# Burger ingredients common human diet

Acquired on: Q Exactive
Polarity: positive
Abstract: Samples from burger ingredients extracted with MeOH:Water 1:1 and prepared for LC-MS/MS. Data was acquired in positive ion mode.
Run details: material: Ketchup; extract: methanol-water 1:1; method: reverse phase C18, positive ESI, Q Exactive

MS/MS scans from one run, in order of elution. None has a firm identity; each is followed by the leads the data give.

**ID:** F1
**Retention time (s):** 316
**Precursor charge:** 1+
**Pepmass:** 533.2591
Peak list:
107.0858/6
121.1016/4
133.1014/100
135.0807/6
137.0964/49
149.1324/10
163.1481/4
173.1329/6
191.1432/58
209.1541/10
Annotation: Tentatively CC1=CC(=O)CC(C)(C)C1C=CC(C)OC1OC(CO)C(O)C(O)C1OC1OC(CO)C(O)C(O)C1O or a related isomer (C25H40O12, [M+H]+). Likely class: Fatty Acyls.
Peaks:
  m/z 209.1541 C13H21O2+
  m/z 191.1432 C13H19O+
  m/z 173.1329 C13H17+
  m/z 149.1324 C11H17+
  m/z 137.0964 C9H13O+
  m/z 135.0807 C9H11O+
  m/z 133.1014 C10H13+
  m/z 107.0858 C8H11+
Chance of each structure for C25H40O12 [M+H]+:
  CC1=CC(=O)CC(C)(C)C1C=CC(C)OC1OC(CO)C(O)C(O)C1OC1OC(CO)C(O)C(O)C1O: 12%
  CC1=CC(=O)CC(C)(C)C1C=CC(C)OC1OC(COC2OC(CO)C(O)C(O)C2O)C(O)C(O)C1O: 11%
  other: 77%

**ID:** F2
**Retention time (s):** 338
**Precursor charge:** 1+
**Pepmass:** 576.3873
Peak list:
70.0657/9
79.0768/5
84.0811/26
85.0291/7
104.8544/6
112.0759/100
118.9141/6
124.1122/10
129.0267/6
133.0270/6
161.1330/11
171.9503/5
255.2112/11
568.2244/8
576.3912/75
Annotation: Best ion formula, uncertain: C33H54NO7+.
Peaks:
  m/z 576.3912 C33H54NO7+ (precursor)
  m/z 255.2112 C19H27+
  m/z 161.1330 C12H17+
  m/z 124.1122 C8H14N+
  m/z 112.0759 C6H10NO+
  m/z 85.0291 C4H5O2+
  m/z 84.0811 C5H10N+
  m/z 70.0657 C4H8N+

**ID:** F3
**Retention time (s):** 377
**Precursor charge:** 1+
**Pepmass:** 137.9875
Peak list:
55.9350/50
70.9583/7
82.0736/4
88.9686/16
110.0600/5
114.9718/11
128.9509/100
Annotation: Likely inorganic or metal-containing ion.

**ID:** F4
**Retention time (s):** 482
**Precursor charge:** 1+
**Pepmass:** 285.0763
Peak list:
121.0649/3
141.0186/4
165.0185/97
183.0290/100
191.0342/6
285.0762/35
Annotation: Likely formula C16H12O5 ([M+H]+, ion C16H13O5+).
Peaks:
  m/z 285.0762 C16H13O5+ (precursor)
  m/z 191.0342 C10H7O4+ loss of C6H6O
  m/z 183.0290 C8H7O5+
  m/z 165.0185 C8H5O4+

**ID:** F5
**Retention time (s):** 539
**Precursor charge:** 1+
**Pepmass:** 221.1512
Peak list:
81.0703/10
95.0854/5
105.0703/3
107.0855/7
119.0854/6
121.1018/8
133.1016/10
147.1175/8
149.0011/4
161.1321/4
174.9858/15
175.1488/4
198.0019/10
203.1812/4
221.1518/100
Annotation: Likely formula C12H22O2 ([M+Na]+, ion C12H22NaO2+). Another ion of the same compound would help confirm this.
Peaks:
  m/z 221.1518 C12H22NaO2+ (precursor)
  m/z 161.1321 C12H17+ loss of H5NaO2
  m/z 147.1175 C11H15+ loss of CH7NaO2
  m/z 133.1016 C10H13+ loss of C2H9NaO2
  m/z 121.1018 C9H13+
  m/z 119.0854 C9H11+
  m/z 107.0855 C8H11+
  m/z 105.0703 C8H9+
  m/z 95.0854 C7H11+
  m/z 81.0703 C6H9+

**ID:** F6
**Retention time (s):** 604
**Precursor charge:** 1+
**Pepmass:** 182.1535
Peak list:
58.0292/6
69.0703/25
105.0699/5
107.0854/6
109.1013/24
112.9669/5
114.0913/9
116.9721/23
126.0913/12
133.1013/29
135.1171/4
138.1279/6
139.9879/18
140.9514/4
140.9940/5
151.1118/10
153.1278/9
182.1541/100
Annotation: Likely formula C11H19NO ([M+H]+, ion C11H20NO+).
Peaks:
  m/z 182.1541 C11H20NO+ (precursor)
  m/z 153.1278 C10H17O+ loss of CH3N
  m/z 151.1118 C10H15O+ loss of CH5N
  m/z 138.1279 C9H16N+ loss of C2H4O
  m/z 135.1171 C10H15+ loss of CH5NO
  m/z 133.1013 C10H13+ loss of CH7NO
  m/z 126.0913 C7H12NO+ loss of C4H8
  m/z 114.0913 C6H12NO+ loss of C5H8
  m/z 109.1013 C8H13+ loss of C3H7NO
  m/z 107.0854 C8H11+ loss of C3H9NO
  m/z 105.0699 C8H9+ loss of C3H11NO
  m/z 69.0703 C5H9+
  m/z 58.0292 C2H4NO+

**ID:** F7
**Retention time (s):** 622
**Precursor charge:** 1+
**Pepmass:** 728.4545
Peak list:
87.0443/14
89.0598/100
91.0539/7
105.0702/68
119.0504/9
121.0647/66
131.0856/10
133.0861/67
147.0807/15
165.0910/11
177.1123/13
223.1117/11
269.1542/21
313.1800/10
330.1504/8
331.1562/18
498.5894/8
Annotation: Low-mass fragments fit 133.0861 C6H13O3+, 131.0856 C10H11+, 121.0647 C8H9O+, 105.0702 C8H9+, 91.0539 C7H7+, 89.0598 C4H9O2+, 87.0443 C4H7O2+. Often a marker: 133.0861 (polyethylene glycol unit), 89.0598 (polyethylene glycol unit); isomers are possible.

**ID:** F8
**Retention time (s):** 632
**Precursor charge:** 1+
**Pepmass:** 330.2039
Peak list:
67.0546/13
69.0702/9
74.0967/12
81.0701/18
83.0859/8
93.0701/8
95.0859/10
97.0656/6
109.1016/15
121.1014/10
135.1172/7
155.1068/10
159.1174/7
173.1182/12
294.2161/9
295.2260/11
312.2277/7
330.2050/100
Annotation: Best ion formula, uncertain: C18H29NNaO3+.
Peaks:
  m/z 330.2050 C18H29NNaO3+ (precursor)
  m/z 173.1182 C9H17O3+
  m/z 159.1174 C12H15+
  m/z 155.1068 C9H15O2+
  m/z 135.1172 C10H15+
  m/z 121.1014 C9H13+
  m/z 109.1016 C8H13+
  m/z 97.0656 C6H9O+
  m/z 95.0859 C7H11+
  m/z 93.0701 C7H9+
  m/z 83.0859 C6H11+
  m/z 81.0701 C6H9+
  m/z 74.0967 C4H12N+
  m/z 69.0702 C5H9+
  m/z 67.0546 C5H7+
